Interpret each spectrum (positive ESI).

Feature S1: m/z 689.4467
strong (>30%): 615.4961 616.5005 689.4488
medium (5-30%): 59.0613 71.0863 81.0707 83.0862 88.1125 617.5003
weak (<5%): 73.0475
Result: Low-mass fragments fit 88.1125 C5H14N+, 83.0862 C6H11+, 81.0707 C6H9+, 71.0863 C5H11+, 59.0613 C2H7N2+. Eluted at 13.6 min.

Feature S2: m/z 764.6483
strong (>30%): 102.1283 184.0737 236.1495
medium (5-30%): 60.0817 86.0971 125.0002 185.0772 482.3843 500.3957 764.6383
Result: Low-mass fragments fit 102.1283 C6H16N+, 86.0971 C5H12N+, 60.0817 C3H10N+. Eluted at 13.6 min.

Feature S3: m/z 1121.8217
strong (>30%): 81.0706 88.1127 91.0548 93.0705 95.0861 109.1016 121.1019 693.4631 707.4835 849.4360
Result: Low-mass fragments fit 121.1019 C9H13+, 109.1016 C8H13+, 95.0861 C7H11+, 93.0705 C7H9+, 91.0548 C7H7+, 88.1127 C5H14N+, 81.0706 C6H9+. Eluted at 13.6 min.

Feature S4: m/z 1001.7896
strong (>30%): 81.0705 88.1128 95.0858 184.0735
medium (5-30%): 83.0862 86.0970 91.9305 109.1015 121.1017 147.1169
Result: Low-mass fragments fit 121.1017 C9H13+, 109.1015 C8H13+, 95.0858 C7H11+, 88.1128 C5H14N+, 86.0970 C5H12N+, 83.0862 C6H11+, 81.0705 C6H9+. Eluted at 13.7 min.

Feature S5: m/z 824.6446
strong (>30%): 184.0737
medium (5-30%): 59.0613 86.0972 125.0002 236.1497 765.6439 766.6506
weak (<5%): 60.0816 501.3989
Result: A weak lead: PC O-40:5, C48H88NO7P, [M+H]+. The selected precursor is its M+2 isotope peak. Eluted at 13.8 min.

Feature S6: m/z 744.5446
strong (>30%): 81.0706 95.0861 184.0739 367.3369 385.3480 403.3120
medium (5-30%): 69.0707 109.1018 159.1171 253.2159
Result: Formula candidates: C44H74NO8+, score 0.13. Low-mass fragments fit 159.1171 C12H15+, 109.1018 C8H13+, 95.0861 C7H11+, 81.0706 C6H9+, 69.0707 C5H9+. Eluted at 13.8 min.

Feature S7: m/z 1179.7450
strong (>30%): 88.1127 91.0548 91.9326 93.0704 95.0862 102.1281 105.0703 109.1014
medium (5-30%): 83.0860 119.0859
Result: Low-mass fragments fit 119.0859 C9H11+, 109.1014 C8H13+, 105.0703 C8H9+, 102.1281 C6H16N+, 95.0862 C7H11+, 93.0704 C7H9+, 91.0548 C7H7+, 88.1127 C5H14N+, 83.0860 C6H11+. Eluted at 14.0 min.

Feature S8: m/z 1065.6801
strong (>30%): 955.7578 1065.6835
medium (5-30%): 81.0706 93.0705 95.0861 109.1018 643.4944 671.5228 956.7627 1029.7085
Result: Precursor loses HCl to 1029.7085. Low-mass fragments fit 109.1018 C8H13+, 95.0861 C7H11+, 93.0705 C7H9+, 81.0706 C6H9+. Eluted at 14.0 min.

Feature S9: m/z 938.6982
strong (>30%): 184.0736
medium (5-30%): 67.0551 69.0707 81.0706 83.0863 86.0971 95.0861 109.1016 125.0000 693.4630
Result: Low-mass fragments fit 109.1016 C8H13+, 95.0861 C7H11+, 86.0971 C5H12N+, 83.0863 C6H11+, 81.0706 C6H9+, 69.0707 C5H9+, 67.0551 C5H7+. Eluted at 14.1 min.

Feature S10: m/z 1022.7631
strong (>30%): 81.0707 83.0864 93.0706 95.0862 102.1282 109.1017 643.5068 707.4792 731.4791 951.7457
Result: Low-mass fragments fit 109.1017 C8H13+, 102.1282 C6H16N+, 95.0862 C7H11+, 93.0706 C7H9+, 83.0864 C6H11+, 81.0707 C6H9+. Eluted at 14.1 min.

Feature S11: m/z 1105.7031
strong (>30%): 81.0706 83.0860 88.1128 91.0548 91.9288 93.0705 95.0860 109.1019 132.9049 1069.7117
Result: Low-mass fragments fit 109.1019 C8H13+, 95.0860 C7H11+, 93.0705 C7H9+, 91.0548 C7H7+, 88.1128 C5H14N+, 83.0860 C6H11+, 81.0706 C6H9+. Eluted at 14.2 min.

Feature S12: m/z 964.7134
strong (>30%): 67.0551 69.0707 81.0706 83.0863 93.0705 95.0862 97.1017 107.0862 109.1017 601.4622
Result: Low-mass fragments fit 109.1017 C8H13+, 107.0862 C8H11+, 97.1017 C7H13+, 95.0862 C7H11+, 93.0705 C7H9+, 83.0863 C6H11+, 81.0706 C6H9+, 69.0707 C5H9+, 67.0551 C5H7+. Eluted at 14.2 min.

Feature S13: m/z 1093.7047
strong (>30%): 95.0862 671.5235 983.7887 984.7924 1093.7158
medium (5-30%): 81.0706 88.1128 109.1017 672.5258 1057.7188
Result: Low-mass fragments fit 109.1017 C8H13+, 95.0862 C7H11+, 88.1128 C5H14N+, 81.0706 C6H9+. Eluted at 14.2 min.

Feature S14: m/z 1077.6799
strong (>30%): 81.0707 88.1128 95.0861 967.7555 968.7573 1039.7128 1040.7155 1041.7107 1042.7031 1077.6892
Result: Precursor loses HCl to 1041.7107. Low-mass fragments fit 95.0861 C7H11+, 88.1128 C5H14N+, 81.0707 C6H9+. Eluted at 14.2 min.

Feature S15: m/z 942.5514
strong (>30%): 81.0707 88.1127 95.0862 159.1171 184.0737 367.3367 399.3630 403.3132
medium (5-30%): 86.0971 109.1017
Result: Low-mass fragments fit 159.1171 C12H15+, 109.1017 C8H13+, 95.0862 C7H11+, 88.1127 C5H14N+, 86.0971 C5H12N+, 81.0707 C6H9+. Eluted at 14.2 min.

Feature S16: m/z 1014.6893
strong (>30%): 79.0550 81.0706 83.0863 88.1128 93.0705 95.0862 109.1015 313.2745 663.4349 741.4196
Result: Low-mass fragments fit 109.1015 C8H13+, 95.0862 C7H11+, 93.0705 C7H9+, 88.1128 C5H14N+, 83.0863 C6H11+, 81.0706 C6H9+, 79.0550 C6H7+. Eluted at 14.2 min.

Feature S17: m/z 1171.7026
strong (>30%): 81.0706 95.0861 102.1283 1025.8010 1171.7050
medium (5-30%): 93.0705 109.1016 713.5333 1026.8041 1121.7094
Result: Low-mass fragments fit 109.1016 C8H13+, 102.1283 C6H16N+, 95.0861 C7H11+, 93.0705 C7H9+, 81.0706 C6H9+. Eluted at 14.2 min.

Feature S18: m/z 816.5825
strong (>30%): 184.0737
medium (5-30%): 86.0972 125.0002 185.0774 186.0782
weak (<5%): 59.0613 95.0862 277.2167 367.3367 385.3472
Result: Best ion formula, uncertain: C46H84NNaO7P+. Class: Glycerophospholipids. Eluted at 14.3 min.
Peak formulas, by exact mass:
- m/z 86.0972 C5H12N+
- m/z 95.0862 C7H11+

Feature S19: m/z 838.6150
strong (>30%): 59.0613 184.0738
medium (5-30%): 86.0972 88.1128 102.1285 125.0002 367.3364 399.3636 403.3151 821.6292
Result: Low-mass fragments fit 102.1285 C6H16N+, 88.1128 C5H14N+, 86.0972 C5H12N+, 59.0613 C2H7N2+. Eluted at 14.3 min.

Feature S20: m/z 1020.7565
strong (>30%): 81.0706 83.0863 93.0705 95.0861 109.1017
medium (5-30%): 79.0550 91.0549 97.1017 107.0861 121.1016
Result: Low-mass fragments fit 121.1016 C9H13+, 109.1017 C8H13+, 107.0861 C8H11+, 97.1017 C7H13+, 95.0861 C7H11+, 93.0705 C7H9+, 91.0549 C7H7+, 83.0863 C6H11+, 81.0706 C6H9+, 79.0550 C6H7+. Eluted at 14.6 min.

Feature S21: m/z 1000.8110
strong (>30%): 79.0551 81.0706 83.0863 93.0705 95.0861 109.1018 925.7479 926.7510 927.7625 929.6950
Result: Low-mass fragments fit 109.1018 C8H13+, 95.0861 C7H11+, 93.0705 C7H9+, 83.0863 C6H11+, 81.0706 C6H9+, 79.0551 C6H7+. Eluted at 14.6 min.

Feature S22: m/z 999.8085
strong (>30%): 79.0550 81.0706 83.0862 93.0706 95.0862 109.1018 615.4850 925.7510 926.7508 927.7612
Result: Low-mass fragments fit 109.1018 C8H13+, 95.0862 C7H11+, 93.0706 C7H9+, 83.0862 C6H11+, 81.0706 C6H9+, 79.0550 C6H7+. Eluted at 14.6 min.

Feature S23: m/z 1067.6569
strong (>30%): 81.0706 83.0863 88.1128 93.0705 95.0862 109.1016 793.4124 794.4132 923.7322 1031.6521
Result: Low-mass fragments fit 109.1016 C8H13+, 95.0862 C7H11+, 93.0705 C7H9+, 88.1128 C5H14N+, 83.0863 C6H11+, 81.0706 C6H9+. Eluted at 14.6 min.

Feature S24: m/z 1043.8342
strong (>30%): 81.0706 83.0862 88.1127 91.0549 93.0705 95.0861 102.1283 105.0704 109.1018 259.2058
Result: Low-mass fragments fit 109.1018 C8H13+, 105.0704 C8H9+, 102.1283 C6H16N+, 95.0861 C7H11+, 93.0705 C7H9+, 91.0549 C7H7+, 88.1127 C5H14N+, 83.0862 C6H11+, 81.0706 C6H9+. Eluted at 14.8 min.

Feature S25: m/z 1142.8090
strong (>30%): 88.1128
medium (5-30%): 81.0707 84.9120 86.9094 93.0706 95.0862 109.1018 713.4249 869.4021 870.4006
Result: Low-mass fragments fit 109.1018 C8H13+, 95.0862 C7H11+, 93.0706 C7H9+, 88.1128 C5H14N+, 81.0707 C6H9+. Eluted at 14.8 min.

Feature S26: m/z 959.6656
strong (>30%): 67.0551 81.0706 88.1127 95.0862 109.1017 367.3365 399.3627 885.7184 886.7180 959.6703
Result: Low-mass fragments fit 109.1017 C8H13+, 95.0862 C7H11+, 88.1127 C5H14N+, 81.0706 C6H9+, 67.0551 C5H7+. Eluted at 14.8 min.

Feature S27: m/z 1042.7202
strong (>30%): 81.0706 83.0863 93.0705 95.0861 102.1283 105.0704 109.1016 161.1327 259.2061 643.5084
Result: Low-mass fragments fit 109.1016 C8H13+, 105.0704 C8H9+, 102.1283 C6H16N+, 95.0861 C7H11+, 93.0705 C7H9+, 83.0863 C6H11+, 81.0706 C6H9+. Eluted at 14.9 min.

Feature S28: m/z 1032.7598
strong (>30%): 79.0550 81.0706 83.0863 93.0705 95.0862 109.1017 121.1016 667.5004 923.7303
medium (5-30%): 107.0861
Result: Low-mass fragments fit 121.1016 C9H13+, 109.1017 C8H13+, 107.0861 C8H11+, 95.0862 C7H11+, 93.0705 C7H9+, 83.0863 C6H11+, 81.0706 C6H9+, 79.0550 C6H7+. Eluted at 14.9 min.

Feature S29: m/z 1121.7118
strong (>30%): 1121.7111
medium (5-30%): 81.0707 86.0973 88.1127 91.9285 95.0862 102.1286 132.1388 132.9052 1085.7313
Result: Low-mass fragments fit 132.1388 C7H18NO+, 102.1286 C6H16N+, 95.0862 C7H11+, 88.1127 C5H14N+, 86.0973 C5H12N+, 81.0707 C6H9+. Eluted at 15.0 min.

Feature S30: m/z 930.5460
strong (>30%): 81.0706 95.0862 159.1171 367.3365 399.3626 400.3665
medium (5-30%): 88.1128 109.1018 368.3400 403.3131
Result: Low-mass fragments fit 159.1171 C12H15+, 109.1018 C8H13+, 95.0862 C7H11+, 88.1128 C5H14N+, 81.0706 C6H9+. Eluted at 15.0 min.

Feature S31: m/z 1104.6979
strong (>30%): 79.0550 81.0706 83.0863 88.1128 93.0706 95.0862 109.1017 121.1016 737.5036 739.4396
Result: Low-mass fragments fit 121.1016 C9H13+, 109.1017 C8H13+, 95.0862 C7H11+, 93.0706 C7H9+, 88.1128 C5H14N+, 83.0863 C6H11+, 81.0706 C6H9+, 79.0550 C6H7+. Eluted at 15.0 min.

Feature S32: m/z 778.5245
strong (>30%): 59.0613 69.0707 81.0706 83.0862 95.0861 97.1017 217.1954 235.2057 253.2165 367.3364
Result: Low-mass fragments fit 97.1017 C7H13+, 95.0861 C7H11+, 83.0862 C6H11+, 81.0706 C6H9+, 69.0707 C5H9+, 59.0613 C2H7N2+. Eluted at 15.0 min.

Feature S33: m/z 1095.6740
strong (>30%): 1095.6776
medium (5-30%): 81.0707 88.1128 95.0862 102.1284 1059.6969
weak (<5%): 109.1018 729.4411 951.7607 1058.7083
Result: Precursor loses HCl to 1059.6969. Low-mass fragments fit 109.1018 C8H13+, 102.1284 C6H16N+, 95.0862 C7H11+, 88.1128 C5H14N+, 81.0707 C6H9+. Eluted at 15.1 min.

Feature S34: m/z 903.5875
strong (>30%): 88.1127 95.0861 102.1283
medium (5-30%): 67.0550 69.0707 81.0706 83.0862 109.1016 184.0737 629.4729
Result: Low-mass fragments fit 109.1016 C8H13+, 102.1283 C6H16N+, 95.0861 C7H11+, 88.1127 C5H14N+, 83.0862 C6H11+, 81.0706 C6H9+, 69.0707 C5H9+, 67.0550 C5H7+. Eluted at 15.1 min.

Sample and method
Organism: Homo sapiens
Mass spectrometer: Q-Exactive
Study design: Untargeted plasma lipidomics of participants with early-stage lung cancer and normal controls, to find lipid biomarkers for early detection. Runs are positive-mode LC-MS of plasma from an exploratory cohort.
Preparation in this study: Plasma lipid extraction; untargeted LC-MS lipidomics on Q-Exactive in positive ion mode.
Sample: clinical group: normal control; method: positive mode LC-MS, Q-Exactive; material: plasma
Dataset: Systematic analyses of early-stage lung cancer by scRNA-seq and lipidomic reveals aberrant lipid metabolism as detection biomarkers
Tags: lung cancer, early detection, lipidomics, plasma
